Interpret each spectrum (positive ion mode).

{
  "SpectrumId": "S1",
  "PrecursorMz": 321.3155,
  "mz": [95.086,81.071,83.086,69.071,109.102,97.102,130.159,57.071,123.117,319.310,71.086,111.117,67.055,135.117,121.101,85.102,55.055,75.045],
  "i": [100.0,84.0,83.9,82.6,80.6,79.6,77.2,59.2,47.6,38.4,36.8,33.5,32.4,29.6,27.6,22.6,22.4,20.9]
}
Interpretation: Fragments with one fitting formula: 135.117 C10H15+, 123.117 C9H15+, 121.101 C9H13+, 111.117 C8H15+, 109.102 C8H13+, 97.102 C7H13+, 95.086 C7H11+, 85.102 C6H13+, 83.086 C6H11+, 81.071 C6H9+, 75.045 C3H7O2+, 71.086 C5H11+, 69.071 C5H9+, 67.055 C5H7+, 57.071 C4H9+, 55.055 C4H7+. RT = 48.7 min

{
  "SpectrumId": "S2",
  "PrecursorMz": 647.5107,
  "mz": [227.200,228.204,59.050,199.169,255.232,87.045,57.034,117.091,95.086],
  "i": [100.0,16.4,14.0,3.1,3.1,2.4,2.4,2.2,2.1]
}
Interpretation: Fragments with one fitting formula: 59.050 C3H7O+. RT = 48.7 min

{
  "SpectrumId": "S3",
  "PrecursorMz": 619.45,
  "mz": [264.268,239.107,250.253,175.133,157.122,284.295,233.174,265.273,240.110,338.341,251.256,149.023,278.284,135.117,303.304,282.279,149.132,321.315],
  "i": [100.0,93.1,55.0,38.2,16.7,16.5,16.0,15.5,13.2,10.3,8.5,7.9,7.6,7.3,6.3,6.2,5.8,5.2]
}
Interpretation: Fragments with one fitting formula: 149.132 C11H17+, 135.117 C10H15+. RT = 48.6 min

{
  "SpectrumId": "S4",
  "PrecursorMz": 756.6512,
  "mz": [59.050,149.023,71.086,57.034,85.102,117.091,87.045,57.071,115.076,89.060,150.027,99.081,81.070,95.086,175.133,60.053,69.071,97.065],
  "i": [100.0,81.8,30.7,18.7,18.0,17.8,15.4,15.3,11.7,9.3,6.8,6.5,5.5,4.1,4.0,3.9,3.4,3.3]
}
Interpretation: Fragments with one fitting formula: 117.091 C6H13O2+, 115.076 C6H11O2+, 99.081 C6H11O+, 89.060 C4H9O2+, 87.045 C4H7O2+, 85.102 C6H13+, 81.070 C6H9+, 71.086 C5H11+, 59.050 C3H7O+, 57.071 C4H9+, 57.034 C3H5O+. RT = 48.7 min

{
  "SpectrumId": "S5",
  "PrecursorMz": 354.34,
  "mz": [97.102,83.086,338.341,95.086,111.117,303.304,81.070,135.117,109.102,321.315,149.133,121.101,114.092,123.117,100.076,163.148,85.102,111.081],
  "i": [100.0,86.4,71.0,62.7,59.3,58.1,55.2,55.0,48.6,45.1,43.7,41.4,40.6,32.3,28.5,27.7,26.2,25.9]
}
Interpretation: Fragments with one fitting formula: 149.133 C11H17+, 135.117 C10H15+, 123.117 C9H15+, 121.101 C9H13+, 114.092 C6H12NO+, 111.117 C8H15+, 111.081 C7H11O+, 109.102 C8H13+, 100.076 C5H10NO+, 97.102 C7H13+, 95.086 C7H11+, 85.102 C6H13+, 83.086 C6H11+, 81.070 C6H9+. RT = 48.7 min

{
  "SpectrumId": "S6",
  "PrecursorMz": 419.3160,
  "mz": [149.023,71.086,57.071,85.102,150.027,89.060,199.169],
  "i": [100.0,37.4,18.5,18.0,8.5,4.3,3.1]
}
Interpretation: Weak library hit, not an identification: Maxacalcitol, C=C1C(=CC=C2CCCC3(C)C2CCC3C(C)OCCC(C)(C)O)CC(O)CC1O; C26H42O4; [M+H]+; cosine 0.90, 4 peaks. Fragments with one fitting formula: 85.102 C6H13+, 71.086 C5H11+, 57.071 C4H9+. RT = 48.8 min

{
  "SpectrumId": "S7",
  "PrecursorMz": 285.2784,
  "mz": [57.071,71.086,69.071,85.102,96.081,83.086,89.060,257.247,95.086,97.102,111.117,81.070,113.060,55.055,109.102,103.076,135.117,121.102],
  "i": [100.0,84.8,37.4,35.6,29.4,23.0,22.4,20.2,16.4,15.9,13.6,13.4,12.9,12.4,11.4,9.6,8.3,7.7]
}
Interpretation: Fragments with one fitting formula: 111.117 C8H15+, 103.076 C5H11O2+, 97.102 C7H13+, 89.060 C4H9O2+, 85.102 C6H13+, 83.086 C6H11+, 81.070 C6H9+, 71.086 C5H11+, 69.071 C5H9+, 57.071 C4H9+, 55.055 C4H7+. Often a marker: 89.060 (polyethylene glycol unit); isomers are possible. RT = 48.6 min

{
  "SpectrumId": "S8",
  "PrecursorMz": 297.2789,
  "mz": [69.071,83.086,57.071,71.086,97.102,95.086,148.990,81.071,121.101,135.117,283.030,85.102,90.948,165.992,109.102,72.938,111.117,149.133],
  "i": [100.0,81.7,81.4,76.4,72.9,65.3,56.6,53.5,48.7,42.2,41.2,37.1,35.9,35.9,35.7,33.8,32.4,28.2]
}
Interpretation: Fragments with one fitting formula: 111.117 C8H15+, 109.102 C8H13+, 97.102 C7H13+, 95.086 C7H11+, 85.102 C6H13+, 83.086 C6H11+, 81.071 C6H9+, 71.086 C5H11+, 69.071 C5H9+, 57.071 C4H9+. RT = 48.6 min

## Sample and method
Species: Theonella swinhoei
Mass spectrometer: Q Exactive
Preparation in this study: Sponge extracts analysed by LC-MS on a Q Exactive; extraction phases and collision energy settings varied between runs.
Data set: Theonella swinhoei (white chemotype)
Accession: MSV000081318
